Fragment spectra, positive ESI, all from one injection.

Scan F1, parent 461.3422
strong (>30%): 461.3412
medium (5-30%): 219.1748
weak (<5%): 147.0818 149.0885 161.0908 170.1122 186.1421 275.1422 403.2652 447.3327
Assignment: Unknown. Retention 8.6 min.

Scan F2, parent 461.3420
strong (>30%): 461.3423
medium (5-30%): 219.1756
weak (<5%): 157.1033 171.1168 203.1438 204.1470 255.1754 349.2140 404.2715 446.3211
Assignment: No confident match or formula. Retention 8.6 min.

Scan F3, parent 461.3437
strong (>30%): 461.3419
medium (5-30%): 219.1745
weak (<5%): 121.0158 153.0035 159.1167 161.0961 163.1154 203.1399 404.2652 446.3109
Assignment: No confident match or formula. Retention 8.6 min.

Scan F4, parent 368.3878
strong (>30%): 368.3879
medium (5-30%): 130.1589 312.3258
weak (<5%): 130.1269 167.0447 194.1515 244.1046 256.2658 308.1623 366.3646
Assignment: Best ion formula, uncertain: C24H50NO+. This scan alone may not settle the call. Retention 8.7 min.

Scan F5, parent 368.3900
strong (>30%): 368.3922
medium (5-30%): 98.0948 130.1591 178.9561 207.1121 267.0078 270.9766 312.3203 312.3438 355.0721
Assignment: Best ion formula, uncertain: C24H50NO+. This scan alone may not settle the call. Retention 8.7 min.

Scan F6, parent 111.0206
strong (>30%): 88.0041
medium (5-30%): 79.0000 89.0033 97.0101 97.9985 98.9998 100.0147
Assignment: Best ion formula, uncertain: C2H8O3P+. This scan alone may not settle the call. Much of the strong signal is not assigned to this ion. Retention 8.7 min.

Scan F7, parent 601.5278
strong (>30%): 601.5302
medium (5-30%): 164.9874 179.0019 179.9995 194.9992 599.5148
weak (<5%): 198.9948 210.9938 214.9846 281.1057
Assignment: Best ion formula, uncertain: C36H70N2NaO3+. This ion alone may not settle the call. Retention 8.7 min.

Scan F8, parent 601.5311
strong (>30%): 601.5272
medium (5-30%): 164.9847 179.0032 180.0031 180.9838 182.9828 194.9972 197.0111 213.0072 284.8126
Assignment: Best ion formula, uncertain: C36H70N2NaO3+. This ion alone may not settle the call. Retention 8.7 min.

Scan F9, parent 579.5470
strong (>30%): 282.2810 [C18H36NO+] 310.3126 [C20H40NO+] 579.5460 [C36H71N2O3+ (precursor)]
medium (5-30%): 283.2834 295.2768 [C18H35N2O+] 296.2617 299.3064 [C18H39N2O+] 323.3103 324.2911 [C20H38NO2+] 563.5532
Assignment: Ion C36H71N2O3+, likely [M+H]+ of C36H70N2O3; structure open. Estimated probability 0.78. Retention 8.7 min.
Structure candidates for C36H70N2O3 [M+H]+, most likely first: CCCCCCCCCCCCCCCC(=O)NCCN(C(C)=O)C(=O)CCCCCCCCCCCCCCC (in silico), p=0.13; CCCCCCCCCCCCCCCC(=O)N(CCNC(C)=O)C(=O)CCCCCCCCCCCCCCC (in silico), p=0.03; not listed, p=0.84

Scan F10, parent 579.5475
strong (>30%): 282.2800 [C18H36NO+] 296.2610 [C18H34NO2+] 310.3112 [C20H40NO+] 579.5458 [C36H71N2O3+ (precursor)]
medium (5-30%): 295.2780 299.3103 313.2877 324.2897 [C20H38NO2+] 327.3373 [C20H43N2O+] 563.5503
Assignment: Ion C36H71N2O3+, likely [M+H]+ of C36H70N2O3; structure open. Estimated probability 0.75. Retention 8.7 min.
Structure candidates for C36H70N2O3 [M+H]+, most likely first: CCCCCCCCCCCCCCCC(=O)NCCN(C(C)=O)C(=O)CCCCCCCCCCCCCCC (in silico), p=0.15; not listed, p=0.85

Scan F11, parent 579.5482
strong (>30%): 282.2808 [C18H36NO+] 296.2597 [C18H34NO2+] 310.3111 [C20H40NO+] 579.5456 [C36H71N2O3+ (precursor)]
medium (5-30%): 309.3303 313.2877 324.2914 [C20H38NO2+] 327.3389 [C20H43N2O+] 341.3177 [C20H41N2O2+] 563.5511
Assignment: Ion C36H71N2O3+, likely [M+H]+ of C36H70N2O3; structure open. Estimated probability 0.77. Retention 8.7 min.
Structure candidates for C36H70N2O3 [M+H]+, most likely first: CCCCCCCCCCCCCCCC(=O)NCCN(C(C)=O)C(=O)CCCCCCCCCCCCCCC (in silico), p=0.15; not listed, p=0.85

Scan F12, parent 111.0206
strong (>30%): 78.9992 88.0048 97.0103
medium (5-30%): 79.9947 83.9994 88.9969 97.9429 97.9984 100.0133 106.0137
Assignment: Best ion formula, uncertain: C2H8O3P+. This scan alone may not settle the call. Much of the strong signal is not assigned to this ion. Retention 8.7 min.

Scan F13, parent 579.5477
strong (>30%): 282.2822 [C18H36NO+] 324.2898 [C20H38NO2+] 579.5470 [C36H71N2O3+ (precursor)]
medium (5-30%): 281.2958 [C18H37N2+] 295.2750 [C18H35N2O+] 296.2608 [C18H34NO2+] 299.3075 [C18H39N2O+] 310.3128 [C20H40NO+] 313.2886 [C23H37+] 563.5532
Assignment: Ion C36H71N2O3+, likely [M+H]+ of C36H70N2O3; structure open. Estimated probability 0.80. Retention 8.8 min.
Structure candidates for C36H70N2O3 [M+H]+, most likely first: CCCCCCCCCCCCCCCC(=O)NCCN(C(C)=O)C(=O)CCCCCCCCCCCCCCC (in silico), p=0.13; CCCCCCCCCCCCCCCC(=O)N(CCNC(C)=O)C(=O)CCCCCCCCCCCCCCC (in silico), p=0.03; not listed, p=0.84

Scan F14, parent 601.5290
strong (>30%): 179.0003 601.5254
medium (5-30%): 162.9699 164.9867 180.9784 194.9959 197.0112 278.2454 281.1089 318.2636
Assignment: Best ion formula, uncertain: C36H70N2NaO3+. This ion alone may not settle the call. Retention 8.8 min.

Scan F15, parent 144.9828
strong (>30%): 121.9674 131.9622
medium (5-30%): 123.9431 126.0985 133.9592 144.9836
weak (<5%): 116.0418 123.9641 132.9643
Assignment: Reads as inorganic or metal-containing ion. Estimated probability 0.80. Retention 8.9 min.

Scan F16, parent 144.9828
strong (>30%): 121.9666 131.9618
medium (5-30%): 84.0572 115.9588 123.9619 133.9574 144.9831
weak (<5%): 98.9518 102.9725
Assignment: Reads as inorganic or metal-containing ion. Estimated probability 0.80. Retention 8.9 min.

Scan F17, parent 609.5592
strong (>30%): 280.2642 [C18H34NO+] 282.2823 310.3142 563.5515 [C36H71N2O2+ (loss of CH2O2)] 564.5573
medium (5-30%): 281.2666 281.2881 297.2946 307.3098 [C20H39N2+] 308.2916
Assignment: Best ion formula, uncertain: C37H73N2O4+. Estimated probability 0.59. Retention 9.1 min.

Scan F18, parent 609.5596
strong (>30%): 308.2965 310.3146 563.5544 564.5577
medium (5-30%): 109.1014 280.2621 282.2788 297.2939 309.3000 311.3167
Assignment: Losses from the precursor: CH2O2 to 563.5544. Fragments with one fitting formula: 109.1014 C8H13+. Retention 9.1 min.

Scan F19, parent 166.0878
strong (>30%): 120.0812 [C8H10N+ (loss of CH2O2)]
medium (5-30%): 121.0835 124.0872 166.0907
weak (<5%): 83.0660 103.0543 122.0921 149.0590 149.0866
Assignment: [M+H]+ of C9H11NO2; best candidate, uncertain: Phenylalanine, NC(Cc1ccccc1)C(=O)O. This scan alone may not settle the call. Estimated probability 0.61. Retention 9.1 min.
Structure candidates for C9H11NO2 [M+H]+, most likely first: Phenylalanine, NC(Cc1ccccc1)C(=O)O, p=0.61; not listed, p=0.39

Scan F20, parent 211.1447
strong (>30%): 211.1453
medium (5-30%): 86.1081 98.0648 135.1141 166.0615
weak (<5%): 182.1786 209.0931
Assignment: Ion C11H19N2O2+, likely [M+H]+ of C11H18N2O2; structure open. Retention 9.1 min.

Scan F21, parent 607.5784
strong (>30%): 310.3108 [C20H40NO+] 324.2903 [C20H38NO2+] 607.5787 [C38H75N2O3+ (precursor)]
medium (5-30%): 308.2950 [C20H38NO+] 309.3282 [C20H41N2+] 311.3136 323.3064 [C20H39N2O+] 325.3225 [C20H41N2O+] 563.5491 [C36H71N2O2+ (loss of C2H4O)] 591.5831
Assignment: Ion C38H75N2O3+, likely [M+H]+ of C38H74N2O3; structure open. Estimated probability 0.83. Retention 9.2 min.

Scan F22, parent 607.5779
strong (>30%): 310.3119 [C20H40NO+] 324.2908 [C20H38NO2+] 607.5792 [C38H75N2O3+ (precursor)]
medium (5-30%): 308.2968 [C20H38NO+] 309.3254 [C20H41N2+] 311.3151 323.3042 327.3387 [C20H43N2O+] 341.3148 [C20H41N2O2+] 591.5841
Assignment: Ion C38H75N2O3+, likely [M+H]+ of C38H74N2O3; structure open. Estimated probability 0.86. Retention 9.2 min.

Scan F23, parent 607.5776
strong (>30%): 310.3125 [C20H40NO+] 324.2929 [C20H38NO2+] 607.5790 [C38H75N2O3+ (precursor)]
medium (5-30%): 308.2964 [C20H38NO+] 309.3269 [C20H41N2+] 311.3162 323.3050 [C20H39N2O+] 327.3405 [C20H43N2O+] 341.3163 [C20H41N2O2+] 591.5812
Assignment: Ion C38H75N2O3+, likely [M+H]+ of C38H74N2O3; structure open. Estimated probability 0.88. Retention 9.2 min.

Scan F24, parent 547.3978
strong (>30%): 193.0140 [C9H5O5+] 305.1406 [C17H21O5+]
medium (5-30%): 137.0238 [C7H5O3+] 165.0197 [C8H5O4+] 194.0168 306.1408 323.1436 545.3953
weak (<5%): 211.0220 212.0289
Assignment: Ion C33H55O6+, likely [M+H]+ of C33H54O6; structure open. Likely class: Benzene and substituted derivatives. Estimated probability 0.94. Retention 9.2 min.
Structure candidates for C33H54O6 [M+H]+, most likely first: Tris(2-ethylhexyl)trimellitate, CCCCC(CC)COC(=O)c1ccc(C(=O)OCC(CC)CCCC)c(C(=O)OCC(CC)CCCC)c1, p=0.27; trioctyl benzene-1,2,4-tricarboxylate, CCCCCCCCOC(=O)c1ccc(C(=O)OCCCCCCCC)c(C(=O)OCCCCCCCC)c1, p=0.19; tris(6-methylheptyl) benzene-1,2,4-tricarboxylate, CC(C)CCCCCOC(=O)c1ccc(C(=O)OCCCCCC(C)C)c(C(=O)OCCCCCC(C)C)c1, p=0.05; trioctan-2-yl benzene-1,2,4-tricarboxylate, CCCCCCC(C)OC(=O)c1ccc(C(=O)OC(C)CCCCCC)c(C(=O)OC(C)CCCCCC)c1, p=0.04; not listed, p=0.45

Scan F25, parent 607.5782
strong (>30%): 310.3117 [C20H40NO+] 324.2917 [C20H38NO2+] 607.5767 [C38H75N2O3+ (precursor)]
medium (5-30%): 309.3235 311.3146 323.3072 [C20H39N2O+] 325.2935 327.3400 [C20H43N2O+] 341.3198 [C20H41N2O2+] 591.5828
Assignment: Ion C38H75N2O3+, likely [M+H]+ of C38H74N2O3; structure open. Estimated probability 0.87. Retention 9.2 min.

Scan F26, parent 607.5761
strong (>30%): 308.2948 [C20H38NO+] 310.3109 [C20H40NO+] 311.3135 324.2925 [C20H38NO2+] 325.2905 [C24H37+] 327.3390 [C20H43N2O+] 591.5907 607.5795 [C38H75N2O3+ (precursor)]
medium (5-30%): 309.3253 [C20H41N2+] 563.5539 [C36H71N2O2+ (loss of C2H4O)]
Assignment: Ion C38H75N2O3+, likely [M+H]+ of C38H74N2O3; structure open. This scan alone may not settle the call. Estimated probability 0.82. Retention 9.3 min.

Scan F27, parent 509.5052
strong (>30%): 253.2657 [C16H33N2+] 254.2493 [C16H32NO+] 271.2754 [C16H35N2O+] 281.2967 [C18H37N2+] 282.2806 [C18H36NO+] 299.3069 [C18H39N2O+] 509.5049 [C32H65N2O2+ (precursor)]
medium (5-30%): 226.2178 [C14H28NO+] 255.2521 283.2846
Assignment: Tentatively N-[2-(tetradecanoylamino)ethyl]hexadecanamide, CCCCCCCCCCCCCCCC(=O)NCCNC(=O)CCCCCCCCCCCCC or a related isomer (C32H64N2O2, [M+H]+). Likely class: Fatty Acyls. Estimated probability 0.50. Retention 9.3 min.
Structure candidates for C32H64N2O2 [M+H]+, most likely first: N-[2-(tetradecanoylamino)ethyl]hexadecanamide, CCCCCCCCCCCCCCCC(=O)NCCNC(=O)CCCCCCCCCCCCC, p=0.50; not listed, p=0.50

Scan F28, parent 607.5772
strong (>30%): 310.3098 [C20H40NO+] 311.3177 324.2920 [C20H38NO2+] 607.5777 [C38H75N2O3+ (precursor)]
medium (5-30%): 308.2956 [C20H38NO+] 309.3206 323.3051 [C20H39N2O+] 327.3389 [C20H43N2O+] 341.3175 [C20H41N2O2+] 591.5805
Assignment: Ion C38H75N2O3+, likely [M+H]+ of C38H74N2O3; structure open. Likely class: Fatty Acyls. Estimated probability 0.86. Retention 9.3 min.

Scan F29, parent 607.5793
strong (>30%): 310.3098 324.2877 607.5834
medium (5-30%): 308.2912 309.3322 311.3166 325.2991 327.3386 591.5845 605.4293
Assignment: Reads as siloxane background ion. This scan alone may not settle the call. Estimated probability 0.92. Retention 9.4 min.

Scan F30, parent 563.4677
strong (>30%): 209.1173 [C12H17O3+] 237.1142 [C13H17O4+]
medium (5-30%): 153.0540 [C8H9O3+] 191.1086 [C12H15O2+] 210.1210 238.1202 282.2814 293.1779 [C17H25O4+] 310.3105 507.4080 [C31H55O5+ (loss of C4H8)]
Assignment: Best ion formula, uncertain: C35H63O5+. Estimated probability 0.52. Retention 9.4 min.

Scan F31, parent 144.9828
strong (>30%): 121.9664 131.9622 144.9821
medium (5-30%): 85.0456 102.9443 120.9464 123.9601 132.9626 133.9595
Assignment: Reads as inorganic or metal-containing ion. Estimated probability 0.80. Retention 9.4 min.

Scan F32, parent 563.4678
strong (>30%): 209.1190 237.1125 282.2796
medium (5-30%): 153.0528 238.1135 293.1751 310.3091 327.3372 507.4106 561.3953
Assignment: No annotation. Retention 9.4 min.

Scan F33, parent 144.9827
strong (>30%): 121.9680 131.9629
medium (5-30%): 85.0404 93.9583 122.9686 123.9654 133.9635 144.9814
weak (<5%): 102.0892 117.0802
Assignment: Reads as inorganic or metal-containing ion. Estimated probability 0.80. Retention 9.4 min.

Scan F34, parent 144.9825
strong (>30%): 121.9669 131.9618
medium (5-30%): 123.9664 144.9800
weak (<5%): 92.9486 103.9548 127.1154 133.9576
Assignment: Reads as inorganic or metal-containing ion. Estimated probability 0.80. Retention 9.4 min.

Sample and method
Organism listed for the study: Homo sapiens
Mass spectrometer: maXis
Run details: material: culture supernatant; strain: Lactobacillus crispatus EX533959VC07; method: C18 reverse phase, positive ESI, maXis Impact HD; setting: aerobic; extract: SPE, 100% methanol elution; medium: brain heart infusion broth
Study: HMP cultures full set
MassIVE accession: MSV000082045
